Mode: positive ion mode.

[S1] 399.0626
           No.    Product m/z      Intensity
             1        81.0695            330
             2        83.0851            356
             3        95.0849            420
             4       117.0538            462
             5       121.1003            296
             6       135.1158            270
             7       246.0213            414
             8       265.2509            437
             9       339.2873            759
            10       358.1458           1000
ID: Small ions: 135.1158 C10H15+, 121.1003 C9H13+, 117.0538 C5H9O3+, 95.0849 C7H11+, 83.0851 C6H11+, 81.0695 C6H9+. RT 646 s.

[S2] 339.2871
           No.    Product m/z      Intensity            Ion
             1        81.0695            344        C6H9+
             2        83.0851            409       C6H11+
             3        95.0849            497       C7H11+
             4        97.1006            341       C7H13+
             5        98.9836            680
             6       100.0750            414
             7       109.1005            355       C8H13+
             8       111.1161            395       C8H15+
             9       121.1004            314       C9H13+
            10       339.2860           1000 C21H39O3+ precursor
ID: Composition C21H39O3+; not identified further. RT 647 s.

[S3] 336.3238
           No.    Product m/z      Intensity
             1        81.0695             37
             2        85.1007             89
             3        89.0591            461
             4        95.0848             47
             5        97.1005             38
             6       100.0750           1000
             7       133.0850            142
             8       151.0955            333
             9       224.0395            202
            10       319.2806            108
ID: Ion formula probably C22H42NO+. This scan alone may not settle the call. Much of the strong signal is not assigned to this ion. RT 647 s.

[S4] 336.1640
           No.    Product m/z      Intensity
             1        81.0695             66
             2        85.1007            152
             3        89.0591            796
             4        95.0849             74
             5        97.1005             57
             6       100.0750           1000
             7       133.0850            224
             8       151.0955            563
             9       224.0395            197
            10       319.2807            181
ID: Losses from the precursor: C8H13NO5 to 133.0850. Small ions: 151.0955 C6H15O4+, 133.0850 C6H13O3+, 100.0750 C5H10NO+, 97.1005 C7H13+, 95.0849 C7H11+, 89.0591 C4H9O2+, 85.1007 C6H13+, 81.0695 C6H9+. Possible markers: 133.0850 (polyethylene glycol unit), 89.0591 (polyethylene glycol unit). RT 648 s.

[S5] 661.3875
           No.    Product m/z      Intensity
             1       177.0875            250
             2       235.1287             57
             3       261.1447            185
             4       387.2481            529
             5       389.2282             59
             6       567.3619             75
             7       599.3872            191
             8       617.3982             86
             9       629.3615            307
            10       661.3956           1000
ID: Losses from the precursor: CH4O to 629.3615, CO2 to 617.3982. RT 654 s.

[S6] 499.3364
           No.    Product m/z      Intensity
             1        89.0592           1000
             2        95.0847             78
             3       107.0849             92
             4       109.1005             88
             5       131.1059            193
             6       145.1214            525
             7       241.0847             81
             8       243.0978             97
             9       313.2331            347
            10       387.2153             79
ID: Small ions: 145.1214 C8H17O2+, 131.1059 C7H15O2+, 109.1005 C8H13+, 107.0849 C8H11+, 95.0847 C7H11+, 89.0592 C4H9O2+. Possible markers: 89.0592 (polyethylene glycol unit). Formula candidates: C29H48NaO5+ (78% of fragment height). RT 655 s.

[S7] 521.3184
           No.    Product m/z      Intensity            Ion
             1        95.0849             78       C7H11+
             2       109.1008             67       C8H13+
             3       121.1003             73       C9H13+
             4       171.0984             78   C7H16NaO3+
             5       185.1143            163   C8H18NaO3+
             6       251.0634            108  C7H17NaO6P+
             7       265.0800            144  C8H19NaO6P+
             8       391.2191            150 C17H37NaO6P+
             9       409.1940            293 C16H35NaO8P+
            10       521.3184           1000 C24H51NaO8P+ precursor
ID: Ion formula probably C24H51NaO8P+. RT 656 s.

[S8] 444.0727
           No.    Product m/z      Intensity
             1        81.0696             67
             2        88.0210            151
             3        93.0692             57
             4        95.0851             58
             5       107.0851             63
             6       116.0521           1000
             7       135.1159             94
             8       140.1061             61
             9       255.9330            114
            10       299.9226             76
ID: Small ions: 140.1061 C8H14NO+, 135.1159 C10H15+, 107.0851 C8H11+, 95.0851 C7H11+, 93.0692 C7H9+, 81.0696 C6H9+. RT 656 s.

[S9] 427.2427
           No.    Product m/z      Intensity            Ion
             1        81.0694             37        C6H9+
             2        95.0850             37       C7H11+
             3       107.0848             30       C8H11+
             4       109.1005             56       C8H13+
             5       123.1160             35       C9H15+
             6       167.1032            147   C8H16NaO2+
             7       189.0146             78    C8H6NaO4+
             8       301.1389            112  C16H22NaO4+
             9       315.1182            132  C16H20NaO5+
            10       427.2410           1000 C24H36NaO5+ precursor
ID: Ion formula probably C24H36NaO5+. RT 656 s.

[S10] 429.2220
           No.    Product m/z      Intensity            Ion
             1        81.0695             99        C6H9+
             2       129.0903            103     C7H13O2+
             3       169.1190            455   C8H18NaO2+
             4       171.0041            224
             5       189.0146            549    C8H6NaO4+
             6       195.0982            109   C9H16NaO3+
             7       285.0714            318  C14H14NaO5+
             8       301.1392            936  C16H22NaO4+
             9       317.0980            114  C15H18NaO6+
            10       317.1336           1000  C16H22NaO5+
ID: Ion C23H34NaO6+, likely [M+Na]+ of C23H34O6; structure open. RT 658 s.
Chance of each structure for C23H34O6 [M+Na]+: 10% CCCCCCCCOC(=O)c1ccccc1C(=O)OCC1(CC)COCOC1 | 90% none of these

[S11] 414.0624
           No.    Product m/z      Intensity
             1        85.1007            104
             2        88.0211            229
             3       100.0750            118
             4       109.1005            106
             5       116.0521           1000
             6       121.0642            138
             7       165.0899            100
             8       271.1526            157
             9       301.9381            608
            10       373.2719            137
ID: Small ions: 165.0899 C10H13O2+, 121.0642 C8H9O+, 109.1005 C8H13+, 100.0750 C5H10NO+, 85.1007 C6H13+. RT 660 s.

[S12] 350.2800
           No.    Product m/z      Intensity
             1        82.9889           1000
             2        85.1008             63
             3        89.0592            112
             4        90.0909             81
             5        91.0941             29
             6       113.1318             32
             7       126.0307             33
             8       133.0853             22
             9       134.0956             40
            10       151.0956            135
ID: Small ions: 90.0909 C4H12NO+, 89.0592 C4H9O2+, 85.1008 C6H13+. RT 664 s.

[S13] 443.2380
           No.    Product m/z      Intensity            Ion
             1        81.0696            116        C6H9+
             2        83.0853             82       C6H11+
             3        95.0850            126       C7H11+
             4       107.0847            105       C8H11+
             5       109.1006             92       C8H13+
             6       121.1004             88       C9H13+
             7       299.0875             90  C15H16NaO5+
             8       313.1786            219    C20H25O3+
             9       369.2401            183 C24H33O3+ (loss of H3NaO3)
            10       443.2382           1000 C24H36NaO6+ precursor
ID: Ion formula probably C24H36NaO6+. RT 665 s.

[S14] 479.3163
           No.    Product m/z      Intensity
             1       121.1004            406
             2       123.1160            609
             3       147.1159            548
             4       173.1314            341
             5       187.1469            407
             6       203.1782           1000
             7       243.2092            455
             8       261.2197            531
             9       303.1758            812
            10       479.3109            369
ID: Formula candidates: C28H47O4S+ (92% of fragment height). Assuming C28H47O4S+: fragments: 303.1758 C19H27OS+, 261.2197 C18H29O+, 243.2092 C18H27+, 203.1782 C15H23+, 187.1469 C14H19+, 173.1314 C13H17+, 147.1159 C11H15+, 123.1160 C9H15+, 121.1004 C9H13+. RT 667 s.

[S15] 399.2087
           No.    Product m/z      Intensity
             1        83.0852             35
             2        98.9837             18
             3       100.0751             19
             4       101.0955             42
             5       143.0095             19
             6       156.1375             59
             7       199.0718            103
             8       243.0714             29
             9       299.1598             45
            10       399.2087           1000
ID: Small ions: 156.1375 C9H18NO+, 101.0955 C6H13O+, 100.0751 C5H10NO+, 83.0852 C6H11+. RT 668 s.

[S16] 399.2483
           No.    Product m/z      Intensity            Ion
             1        83.0852            309       C6H11+
             2        95.0850             85       C7H11+
             3        98.9836            141       H4O4P+
             4       101.0955            375 C6H13O+ from *CCOCCCC
             5       109.1011             75       C8H13+
             6       119.0846             75       C9H11+
             7       143.0097            129     C2H8O5P+
             8       199.0718           1000    C6H16O5P+
             9       299.1601            415 C12H28O6P+ from *OP(=O)(OCCOCCCC)OCCOCCCC
            10       331.1025            139
ID: [M+H]+ of C18H39O7P, probably Tri(butoxyethyl)phosphate, CCCCOCCOP(=O)(OCCOCCCC)OCCOCCCC. Class: Organic phosphoric acids and derivatives. RT 670 s.
Chance of each structure for C18H39O7P [M+H]+: 90% Tri(butoxyethyl)phosphate, CCCCOCCOP(=O)(OCCOCCCC)OCCOCCCC | 10% none of these

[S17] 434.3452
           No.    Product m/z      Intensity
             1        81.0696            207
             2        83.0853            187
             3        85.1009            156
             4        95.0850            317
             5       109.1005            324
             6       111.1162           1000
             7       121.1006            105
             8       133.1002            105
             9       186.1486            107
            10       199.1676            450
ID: Formula candidates: C23H48NO6+ (89% of fragment height). Assuming C23H48NO6+: fragments: 199.1676 C12H23O2+, 186.1486 C10H20NO2+, 133.1002 C10H13+, 121.1006 C9H13+, 111.1162 C8H15+, 109.1005 C8H13+, 95.0850 C7H11+, 85.1009 C6H13+, 83.0853 C6H11+, 81.0696 C6H9+. RT 673 s.

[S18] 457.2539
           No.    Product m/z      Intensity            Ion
             1        81.0696             99        C6H9+
             2        83.0853             83       C6H11+
             3        95.0851            106       C7H11+
             4       107.0848            107       C8H11+
             5       109.1005            103       C8H13+
             6       121.1006             77       C9H13+
             7       123.1160             86       C9H15+
             8       189.0147            140    C8H6NaO4+
             9       301.1394           1000  C16H22NaO4+
            10       457.2552            202 C25H38NaO6+ precursor
ID: Ion C25H38NaO6+, likely [M+Na]+ of C25H38O6; structure open. This scan alone may not settle the call. RT 673 s.

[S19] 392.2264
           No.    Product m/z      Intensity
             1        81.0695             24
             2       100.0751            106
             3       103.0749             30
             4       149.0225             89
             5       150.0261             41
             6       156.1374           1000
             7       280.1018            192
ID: Small ions: 156.1374 C9H18NO+, 100.0751 C5H10NO+. Formula candidates: C18H34NO8+ (73% of fragment height). RT 681 s.

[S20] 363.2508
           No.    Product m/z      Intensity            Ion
             1        90.9761            314
             2       149.0225           1000      C8H5O3+
             3       158.9632            164
             4       226.9497             48
ID: Tentatively Diheptyl phthalate, CCCCCCCOC(=O)c1ccccc1C(=O)OCCCCCCC or a related isomer (C22H34O4, [M+H]+). Class: Benzene and substituted derivatives. RT 681 s.
Chance of each structure for C22H34O4 [M+H]+: 56% Diheptyl phthalate, CCCCCCCOC(=O)c1ccccc1C(=O)OCCCCCCC | 12% Diisoheptyl phthalate, CC(C)CCCCOC(=O)c1ccccc1C(=O)OCCCCC(C)C | 4% bis(2-ethylpentyl) benzene-1,2-dicarboxylate, CCCC(CC)COC(=O)c1ccccc1C(=O)OCC(CC)CCC | 3% bis(2,4-dimethylpentan-3-yl) benzene-1,2-dicarboxylate, CC(C)C(OC(=O)c1ccccc1C(=O)OC(C(C)C)C(C)C)C(C)C | 25% none of these

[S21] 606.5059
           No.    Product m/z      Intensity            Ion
             1        87.0437            136      C4H7O2+
             2       177.1263            232     C12H17O+
             3       178.1299            202
             4       207.1007            151    C12H15O3+
             5       208.1035            117
             6       209.1163            875    C12H17O3+
             7       237.1108           1000    C13H17O4+
             8       264.1665            125
             9       293.1728            220    C17H25O4+
            10       507.3993            109
ID: Ion formula probably C37H68NO5+. RT 682 s.

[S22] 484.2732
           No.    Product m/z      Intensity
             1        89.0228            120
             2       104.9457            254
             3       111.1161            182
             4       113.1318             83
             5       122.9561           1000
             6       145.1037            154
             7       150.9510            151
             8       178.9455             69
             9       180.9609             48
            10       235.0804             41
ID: Small ions: 113.1318 C8H17+, 111.1161 C8H15+, 89.0228 C3H5O3+. Formula candidates: C22H46NO6S2+ (98% of fragment height). RT 683 s.

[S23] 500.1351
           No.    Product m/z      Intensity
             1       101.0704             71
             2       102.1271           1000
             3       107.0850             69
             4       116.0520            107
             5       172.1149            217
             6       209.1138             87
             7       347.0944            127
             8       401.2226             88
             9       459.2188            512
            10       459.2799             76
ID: Small ions: 107.0850 C8H11+, 102.1271 C6H16N+, 101.0704 C4H9N2O+. RT 685 s.

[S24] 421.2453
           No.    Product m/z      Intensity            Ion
             1        81.0696            184        C6H9+
             2        83.0852            166       C6H11+
             3        95.0850            288       C7H11+
             4       109.1008            271       C8H13+
             5       146.9809            977   C2H5NaO4P+
             6       196.9968            242   C6H7NaO4P+
             7       203.0430            191  C6H13NaO4P+
             8       221.0542            379
             9       321.1418           1000
            10       403.3000            168
ID: Ion C22H39NaO4P+, likely [M+Na]+ of C22H39O4P; structure open. Another ion of the same compound would help confirm this. RT 688 s.

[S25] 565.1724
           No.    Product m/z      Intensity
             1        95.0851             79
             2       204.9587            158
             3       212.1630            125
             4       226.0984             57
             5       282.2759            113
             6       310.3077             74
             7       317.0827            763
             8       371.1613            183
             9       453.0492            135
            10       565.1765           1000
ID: Small ions: 95.0851 C7H11+. Formula candidates: C23H34N4NaO7S2+ (84% of fragment height). RT 688 s.

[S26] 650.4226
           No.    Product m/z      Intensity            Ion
             1        93.0694            266        C7H9+
             2        97.0643            223       C6H9O+
             3       127.1110            942      C8H15O+
             4       139.0749            246     C8H11O2+
             5       155.1059            536     C9H15O2+
             6       249.1472            375    C15H21O3+
             7       291.1939            257    C18H27O3+
             8       459.3091           1000
             9       597.3760            915 C36H53O7+ (loss of 2 H2O + NH3)
            10       615.3857            702 C36H55O8+ (loss of H2O + NH3)
ID: Ion C36H60NO9+, likely [M+NH4]+ of C36H56O9; structure open. RT 692 s.

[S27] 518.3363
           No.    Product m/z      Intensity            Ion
             1        89.0591             50
             2        93.0694             90        C7H9+
             3       109.1008             53       C8H13+
             4       133.1006             68      C10H13+
             5       151.1102             63     C10H15O+
             6       251.0452            434   C12H12O4P+
             7       307.1078            504   C16H20O4P+
             8       363.1699           1000   C20H28O4P+
             9       419.2328            396 C24H36O4P+ (loss of C6H13N)
            10       475.2926            149 C28H44O4P+ (loss of C2H5N)
ID: Ion formula probably C30H49NO4P+. RT 692 s.

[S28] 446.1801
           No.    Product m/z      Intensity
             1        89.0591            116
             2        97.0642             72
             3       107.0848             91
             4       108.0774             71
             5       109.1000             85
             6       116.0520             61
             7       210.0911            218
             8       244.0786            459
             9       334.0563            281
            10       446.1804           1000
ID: Small ions: 109.1000 C8H13+, 107.0848 C8H11+, 97.0642 C6H9O+, 89.0591 C4H9O2+. Possible markers: 89.0591 (polyethylene glycol unit). RT 693 s.

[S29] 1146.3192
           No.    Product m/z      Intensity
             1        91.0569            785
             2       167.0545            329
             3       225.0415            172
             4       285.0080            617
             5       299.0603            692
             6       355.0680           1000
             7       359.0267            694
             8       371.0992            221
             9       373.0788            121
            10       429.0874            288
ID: Reads as siloxane background ion. RT 694 s.

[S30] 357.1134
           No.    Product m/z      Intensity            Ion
             1        81.0695             35
             2        83.0851             78       C6H11+
             3       159.0644            240     C7H11O4+
             4       185.1522            103    C11H21O2+
             5       209.0777             33
             6       237.0713             80  C10H14NaO5+
             7       297.0928            983 C12H18NaO7+ (loss of C2H4O2)
             8       297.1644            168
             9       327.1759           1000
            10       357.1140            758 C14H22NaO9+ precursor
ID: Ion C14H22NaO9+, likely [M+Na]+ of C14H22O9; structure open. RT 697 s.
Chance of each structure for C14H22O9 [M+Na]+: 37% [2-acetyloxy-3-(2,3-diacetyloxypropoxy)propyl] acetate, CC(=O)OCC(COCC(COC(C)=O)OC(C)=O)OC(C)=O | 12% CC(=O)OCC(COC(C)=O)OC(COC(C)=O)COC(C)=O | 9% CC(=O)OCC(COC(C)=O)OCC(COC(C)=O)OC(C)=O | 3% CC(=O)OC(OC(C)=O)C(C)OC(C)C(OC(C)=O)OC(C)=O | 39% none of these

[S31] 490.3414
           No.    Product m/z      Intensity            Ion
             1       249.0663            125   C13H14O3P+
             2       305.1283            326   C17H22O3P+
             3       305.1639             23
             4       361.1448             36
             5       361.1906           1000   C21H30O3P+
             6       361.2373             22
             7       417.2526            468 C25H38O3P+ (loss of C4H11N)
             8       449.3023             32
             9       473.3145            305 C29H46O3P+ (loss of NH3)
            10       490.3447            128 C29H49NO3P+ precursor
ID: Ion formula probably C29H49NO3P+. Class: Benzene and substituted derivatives. RT 703 s.
Chance of each structure for C29H45O3P [M+NH4]+: 30% bis(2,4-ditert-butylphenyl) methyl phosphite, COP(Oc1ccc(C(C)(C)C)cc1C(C)(C)C)Oc1ccc(C(C)(C)C)cc1C(C)(C)C | 11% CC(C)(C)c1ccc(OP(C)(=O)Oc2ccc(C(C)(C)C)cc2C(C)(C)C)c(C(C)(C)C)c1 | 59% none of these

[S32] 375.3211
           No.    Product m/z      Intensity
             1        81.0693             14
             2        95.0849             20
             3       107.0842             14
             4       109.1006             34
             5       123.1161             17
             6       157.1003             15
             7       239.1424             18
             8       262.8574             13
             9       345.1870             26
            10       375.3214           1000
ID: Small ions: 157.1003 C12H13+, 123.1161 C9H15+, 109.1006 C8H13+, 95.0849 C7H11+, 81.0693 C6H9+. RT 704 s.

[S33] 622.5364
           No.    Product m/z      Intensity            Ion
             1       133.1004            107      C10H13+
             2       165.1262            184     C11H17O+
             3       193.1212            133    C12H17O2+
             4       221.1161            107    C13H17O3+
             5       249.1841            205    C16H25O2+
             6       277.1782            534    C17H25O3+
             7       463.4109            180    C30H55O3+
             8       519.4743           1000    C34H63O3+
             9       529.4598            198
            10       547.4686            204 C35H63O4+ (loss of C3H9NO)
ID: Ion formula probably C38H72NO5+. RT 714 s.

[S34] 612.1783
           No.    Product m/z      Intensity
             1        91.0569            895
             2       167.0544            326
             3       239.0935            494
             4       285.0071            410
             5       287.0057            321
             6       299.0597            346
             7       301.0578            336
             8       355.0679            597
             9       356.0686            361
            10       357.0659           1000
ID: No confident match or formula. RT 715 s.

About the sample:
Source given for the study: environmental samples
Acquired on: Q Exactive
Preparation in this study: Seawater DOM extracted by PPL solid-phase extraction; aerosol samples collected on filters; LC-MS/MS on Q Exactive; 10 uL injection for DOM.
Material: sea spray aerosol
Bloom: 2
Setting: BEAST 2018 mesocosm experiment
Time: time point A
Title: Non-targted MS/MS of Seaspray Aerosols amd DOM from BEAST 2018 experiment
Tags: DOM, Seaspray, Aerosol
